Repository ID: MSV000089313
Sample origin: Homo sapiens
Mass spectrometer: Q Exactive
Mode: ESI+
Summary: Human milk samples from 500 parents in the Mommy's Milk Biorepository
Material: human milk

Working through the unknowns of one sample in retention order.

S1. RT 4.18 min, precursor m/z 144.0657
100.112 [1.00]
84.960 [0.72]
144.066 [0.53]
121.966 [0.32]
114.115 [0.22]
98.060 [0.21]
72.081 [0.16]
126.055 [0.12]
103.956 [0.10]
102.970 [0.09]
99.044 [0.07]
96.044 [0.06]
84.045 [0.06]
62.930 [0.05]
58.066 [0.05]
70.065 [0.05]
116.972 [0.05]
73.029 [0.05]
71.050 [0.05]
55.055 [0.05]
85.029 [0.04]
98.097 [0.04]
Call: Ion formula C6H10NO3+; adduct and structure open. This ion alone may not settle the call. Much of the strong signal is not assigned to this ion.

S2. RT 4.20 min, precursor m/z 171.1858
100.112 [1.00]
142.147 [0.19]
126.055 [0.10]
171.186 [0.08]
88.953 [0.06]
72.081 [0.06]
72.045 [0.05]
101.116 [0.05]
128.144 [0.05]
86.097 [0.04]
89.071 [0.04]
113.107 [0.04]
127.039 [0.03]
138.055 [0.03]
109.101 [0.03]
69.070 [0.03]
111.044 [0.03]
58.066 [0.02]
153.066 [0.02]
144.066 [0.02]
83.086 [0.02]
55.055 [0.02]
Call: Assigned ions: 128.144 C8H18N+, 100.112 C6H14N+, 86.097 C5H12N+, 72.081 C4H10N+. Likely formula C10H22N2 ([M+H]+, ion C10H23N2+). (p = 0.88)

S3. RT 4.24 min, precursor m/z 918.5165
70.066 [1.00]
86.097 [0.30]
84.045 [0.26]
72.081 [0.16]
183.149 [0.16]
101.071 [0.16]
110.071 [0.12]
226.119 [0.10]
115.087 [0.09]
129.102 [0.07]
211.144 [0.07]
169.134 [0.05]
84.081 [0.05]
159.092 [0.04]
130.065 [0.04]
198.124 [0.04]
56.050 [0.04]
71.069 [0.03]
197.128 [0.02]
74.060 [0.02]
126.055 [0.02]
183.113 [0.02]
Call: By mass alone: 86.097 C5H12N+, 84.045 C4H6NO+, 70.066 C4H8N+. Possible markers: 86.097 (leucine or isoleucine immonium), 84.045 (glutamate or glutamine fragment), 70.066 (proline immonium).

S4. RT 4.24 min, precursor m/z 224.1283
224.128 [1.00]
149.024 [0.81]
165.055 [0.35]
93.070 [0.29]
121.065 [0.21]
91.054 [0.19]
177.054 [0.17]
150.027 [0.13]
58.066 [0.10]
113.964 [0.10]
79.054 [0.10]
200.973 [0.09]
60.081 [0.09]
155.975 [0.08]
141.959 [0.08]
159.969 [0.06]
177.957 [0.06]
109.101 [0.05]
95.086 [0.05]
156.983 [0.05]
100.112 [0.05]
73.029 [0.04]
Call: Ion formula C12H18NO3+; adduct and structure open. This scan alone may not settle the call.

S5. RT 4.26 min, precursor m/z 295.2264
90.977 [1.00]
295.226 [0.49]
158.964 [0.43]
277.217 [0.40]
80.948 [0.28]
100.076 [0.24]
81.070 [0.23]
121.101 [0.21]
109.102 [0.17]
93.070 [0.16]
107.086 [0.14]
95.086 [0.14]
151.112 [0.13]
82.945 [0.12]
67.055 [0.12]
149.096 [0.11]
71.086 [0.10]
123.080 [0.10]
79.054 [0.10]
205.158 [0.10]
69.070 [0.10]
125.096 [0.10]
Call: Likely formula C18H30O3 ([M+H]+, ion C18H31O3+). (p = 0.76)

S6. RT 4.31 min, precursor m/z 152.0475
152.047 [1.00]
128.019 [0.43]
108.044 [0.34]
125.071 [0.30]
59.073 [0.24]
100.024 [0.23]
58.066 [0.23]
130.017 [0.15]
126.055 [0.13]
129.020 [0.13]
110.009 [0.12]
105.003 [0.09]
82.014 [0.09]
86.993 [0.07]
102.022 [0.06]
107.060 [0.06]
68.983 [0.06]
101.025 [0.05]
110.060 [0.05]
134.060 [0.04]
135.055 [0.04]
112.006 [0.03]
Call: By mass alone: 108.044 C6H6NO+, 58.066 C3H8N+.

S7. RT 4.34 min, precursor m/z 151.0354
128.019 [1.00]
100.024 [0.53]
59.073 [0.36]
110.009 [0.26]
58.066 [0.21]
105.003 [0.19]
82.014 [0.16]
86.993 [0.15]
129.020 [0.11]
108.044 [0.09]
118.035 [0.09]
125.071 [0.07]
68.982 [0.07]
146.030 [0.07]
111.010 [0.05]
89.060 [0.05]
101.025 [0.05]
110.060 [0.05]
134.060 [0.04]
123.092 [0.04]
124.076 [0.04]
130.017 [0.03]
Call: Probably not a sample metabolite as such: magnesium adduct ion, MgC5H7N2O2+. This scan alone may not settle the call. (p = 0.77)

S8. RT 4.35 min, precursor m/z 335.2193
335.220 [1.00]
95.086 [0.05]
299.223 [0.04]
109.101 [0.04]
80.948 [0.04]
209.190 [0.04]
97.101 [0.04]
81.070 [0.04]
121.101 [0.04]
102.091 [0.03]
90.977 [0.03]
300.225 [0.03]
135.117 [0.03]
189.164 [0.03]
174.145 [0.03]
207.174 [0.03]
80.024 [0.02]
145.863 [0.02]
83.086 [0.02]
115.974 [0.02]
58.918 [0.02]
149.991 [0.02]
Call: Likely formula C18H32O4 ([M+Na]+, ion C18H32NaO4+). This ion alone may not settle the call. (p = 0.89)

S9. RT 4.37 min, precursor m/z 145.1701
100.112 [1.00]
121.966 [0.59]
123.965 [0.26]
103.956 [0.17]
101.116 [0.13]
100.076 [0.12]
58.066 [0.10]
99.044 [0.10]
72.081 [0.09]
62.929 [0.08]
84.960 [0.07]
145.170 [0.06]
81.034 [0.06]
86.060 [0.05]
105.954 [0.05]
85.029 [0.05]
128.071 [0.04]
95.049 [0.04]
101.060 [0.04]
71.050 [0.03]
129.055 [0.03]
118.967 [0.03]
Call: Assigned ions: 100.112 C6H14N+, 72.081 C4H10N+, 58.066 C3H8N+. Likely formula C8H20N2 ([M+H]+, ion C8H21N2+). Much of the strong signal is not assigned to this ion.

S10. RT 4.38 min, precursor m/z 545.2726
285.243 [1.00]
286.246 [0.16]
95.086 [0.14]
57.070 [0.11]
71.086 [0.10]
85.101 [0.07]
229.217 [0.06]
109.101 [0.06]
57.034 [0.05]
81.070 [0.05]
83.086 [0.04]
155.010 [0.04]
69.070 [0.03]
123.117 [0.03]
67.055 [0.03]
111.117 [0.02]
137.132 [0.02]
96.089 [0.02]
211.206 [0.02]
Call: Main product ions: 285.243 C17H33O3+, 95.086 C7H11+. A weak lead: LPI 14:0, C23H45O12P, [M+H]+. (p = 0.69)

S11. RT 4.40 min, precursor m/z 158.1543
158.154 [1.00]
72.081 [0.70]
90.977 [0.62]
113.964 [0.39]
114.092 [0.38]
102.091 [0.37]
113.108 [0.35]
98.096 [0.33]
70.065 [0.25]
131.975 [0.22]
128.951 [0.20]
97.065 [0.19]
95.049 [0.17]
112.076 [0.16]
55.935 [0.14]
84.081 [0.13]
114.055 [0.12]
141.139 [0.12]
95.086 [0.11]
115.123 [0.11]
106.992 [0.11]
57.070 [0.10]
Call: Likely formula C9H19NO ([M+H]+, ion C9H20NO+).

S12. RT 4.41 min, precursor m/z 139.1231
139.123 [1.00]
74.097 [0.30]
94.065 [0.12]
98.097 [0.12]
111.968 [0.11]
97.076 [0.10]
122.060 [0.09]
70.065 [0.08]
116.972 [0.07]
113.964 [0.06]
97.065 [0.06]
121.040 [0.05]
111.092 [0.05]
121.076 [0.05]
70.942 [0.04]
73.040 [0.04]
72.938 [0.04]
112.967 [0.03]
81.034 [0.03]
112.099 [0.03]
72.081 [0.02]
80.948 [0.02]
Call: Assigned ions: 111.092 C6H11N2+, 98.097 C6H12N+, 97.076 C5H9N2+, 94.065 C6H8N+, 74.097 C4H12N+, 70.065 C4H8N+. Ion formula probably C8H15N2+. (p = 0.88)

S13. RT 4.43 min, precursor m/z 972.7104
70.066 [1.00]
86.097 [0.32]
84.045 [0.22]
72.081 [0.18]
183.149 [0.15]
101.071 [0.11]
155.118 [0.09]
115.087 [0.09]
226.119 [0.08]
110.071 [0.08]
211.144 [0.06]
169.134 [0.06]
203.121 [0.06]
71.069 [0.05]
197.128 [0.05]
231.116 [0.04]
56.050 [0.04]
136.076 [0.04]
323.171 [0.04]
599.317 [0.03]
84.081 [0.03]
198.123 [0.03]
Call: By mass alone: 86.097 C5H12N+, 84.045 C4H6NO+, 70.066 C4H8N+. Possible markers: 86.097 (leucine or isoleucine immonium), 84.045 (glutamate or glutamine fragment), 70.066 (proline immonium).

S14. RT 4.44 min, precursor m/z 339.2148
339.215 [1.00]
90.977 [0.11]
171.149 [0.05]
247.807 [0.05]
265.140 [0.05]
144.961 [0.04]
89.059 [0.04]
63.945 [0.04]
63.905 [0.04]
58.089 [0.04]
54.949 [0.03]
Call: Ion formula probably C17H32NaO5+. This ion alone may not settle the call.

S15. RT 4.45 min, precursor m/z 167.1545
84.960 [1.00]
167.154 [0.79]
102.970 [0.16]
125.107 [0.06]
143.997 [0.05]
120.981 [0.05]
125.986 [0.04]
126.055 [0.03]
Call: Ion formula probably C10H19N2+. The call may need more than this one scan. Much of the strong signal is not assigned to this ion.

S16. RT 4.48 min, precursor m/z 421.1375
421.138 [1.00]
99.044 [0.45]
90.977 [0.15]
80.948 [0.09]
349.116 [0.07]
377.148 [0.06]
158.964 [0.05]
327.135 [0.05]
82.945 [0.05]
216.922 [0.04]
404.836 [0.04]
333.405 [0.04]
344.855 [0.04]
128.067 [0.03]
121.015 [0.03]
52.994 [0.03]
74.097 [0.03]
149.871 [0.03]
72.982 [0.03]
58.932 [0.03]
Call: Losses from the precursor: CO2 to 377.148. By mass alone: 99.044 C5H7O2+, 74.097 C4H12N+.

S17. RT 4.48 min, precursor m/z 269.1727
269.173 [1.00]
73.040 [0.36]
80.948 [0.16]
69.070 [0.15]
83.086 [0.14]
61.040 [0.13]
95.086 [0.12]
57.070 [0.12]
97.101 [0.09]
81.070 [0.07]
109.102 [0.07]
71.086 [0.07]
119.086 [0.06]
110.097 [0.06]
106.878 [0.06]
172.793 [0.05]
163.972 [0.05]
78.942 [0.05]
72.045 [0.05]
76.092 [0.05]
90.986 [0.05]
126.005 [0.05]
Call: By mass alone: 83.086 C6H11+, 69.070 C5H9+, 57.070 C4H9+.

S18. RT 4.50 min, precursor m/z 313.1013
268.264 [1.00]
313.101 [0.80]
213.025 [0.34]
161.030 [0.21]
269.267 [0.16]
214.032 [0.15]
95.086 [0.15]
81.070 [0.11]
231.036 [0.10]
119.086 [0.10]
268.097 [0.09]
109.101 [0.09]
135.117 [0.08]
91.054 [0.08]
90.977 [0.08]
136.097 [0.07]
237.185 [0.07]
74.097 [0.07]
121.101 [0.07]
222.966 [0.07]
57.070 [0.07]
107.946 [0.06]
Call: By mass alone: 119.086 C9H11+, 95.086 C7H11+, 81.070 C6H9+.

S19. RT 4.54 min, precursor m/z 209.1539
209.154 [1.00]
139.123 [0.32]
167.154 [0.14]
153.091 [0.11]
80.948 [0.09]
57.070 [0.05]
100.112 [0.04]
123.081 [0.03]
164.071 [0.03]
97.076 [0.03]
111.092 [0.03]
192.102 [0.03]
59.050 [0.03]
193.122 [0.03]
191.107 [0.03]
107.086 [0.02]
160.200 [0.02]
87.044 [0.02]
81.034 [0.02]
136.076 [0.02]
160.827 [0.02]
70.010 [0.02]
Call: Fragments: 153.091 C9H13O2+, 123.081 C8H11O+, 57.070 C4H9+. Ion formula probably C13H21O2+.

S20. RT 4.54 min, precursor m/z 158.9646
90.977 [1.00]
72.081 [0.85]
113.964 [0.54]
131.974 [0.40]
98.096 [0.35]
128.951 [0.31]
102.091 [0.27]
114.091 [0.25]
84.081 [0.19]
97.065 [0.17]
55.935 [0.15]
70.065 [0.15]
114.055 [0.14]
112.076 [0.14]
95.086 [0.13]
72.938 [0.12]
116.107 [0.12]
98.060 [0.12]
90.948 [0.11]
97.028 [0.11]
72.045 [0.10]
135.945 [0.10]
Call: Likely inorganic or metal-containing ion. This scan alone may not settle the call. (p = 0.78)

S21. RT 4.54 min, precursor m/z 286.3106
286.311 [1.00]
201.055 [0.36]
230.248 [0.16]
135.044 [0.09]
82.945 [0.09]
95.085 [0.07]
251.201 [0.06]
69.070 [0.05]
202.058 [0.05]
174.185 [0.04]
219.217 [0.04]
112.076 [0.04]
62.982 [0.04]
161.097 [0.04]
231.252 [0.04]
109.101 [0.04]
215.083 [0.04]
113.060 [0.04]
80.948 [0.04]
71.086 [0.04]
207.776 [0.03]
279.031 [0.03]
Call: Peaks explained: 230.248 C14H32NO+, 174.185 C10H24NO+, 109.101 C8H13+, 95.085 C7H11+, 71.086 C5H11+, 69.070 C5H9+. Ion formula probably C18H40NO+.

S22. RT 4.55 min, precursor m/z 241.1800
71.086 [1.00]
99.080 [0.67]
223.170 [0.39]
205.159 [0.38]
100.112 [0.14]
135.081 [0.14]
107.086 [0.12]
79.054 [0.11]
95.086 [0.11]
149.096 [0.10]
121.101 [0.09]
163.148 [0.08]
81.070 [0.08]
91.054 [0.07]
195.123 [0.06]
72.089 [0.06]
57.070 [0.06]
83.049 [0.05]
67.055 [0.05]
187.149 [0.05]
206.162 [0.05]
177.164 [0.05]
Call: Main product ions: 223.170 C14H23O2+, 99.080 C6H11O+, 71.086 C5H11+. A weak lead: FA 14:2;O, C14H24O3, [M+H]+. (p = 0.56)
